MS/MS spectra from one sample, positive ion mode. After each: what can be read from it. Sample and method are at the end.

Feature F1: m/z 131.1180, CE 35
60.045=100 [C2H6NO+ (C4H9N lost)]
72.081=21 [C4H10N+ (C2H5NO lost)]
100.885=20
128.056=18
Assignment: C6H15N2O+; most likely C6H14N2O as [M+H]+. No structure assigned. Estimated probability 0.85. Retention 9.4 min.
Ranked candidates for C6H14N2O [M+H]+: N-acetylputrescine, CC(=O)NCCCCN (0.36) | N-[1-(dimethylamino)ethyl]acetamide, CC(=O)NC(C)N(C)C (0.03) | not listed (0.61)

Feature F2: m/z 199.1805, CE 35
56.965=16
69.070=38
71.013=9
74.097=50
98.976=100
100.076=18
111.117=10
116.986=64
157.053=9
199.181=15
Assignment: Best ion formula, uncertain: C11H23N2O+. Some main peaks are unassigned, so the spectrum may be mixed. The spectrum may be mixed. Retention 15.5 min.

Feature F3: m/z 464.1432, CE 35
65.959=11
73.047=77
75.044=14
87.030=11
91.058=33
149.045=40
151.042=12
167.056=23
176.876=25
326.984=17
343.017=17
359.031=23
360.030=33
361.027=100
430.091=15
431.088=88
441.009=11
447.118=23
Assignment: Mass differences fit NH3 to 447.118. Retention 10.7 min.

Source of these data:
Sample origin: Vibrio cholerae
MS platform: Thermo Fusion Orbitrap
Sample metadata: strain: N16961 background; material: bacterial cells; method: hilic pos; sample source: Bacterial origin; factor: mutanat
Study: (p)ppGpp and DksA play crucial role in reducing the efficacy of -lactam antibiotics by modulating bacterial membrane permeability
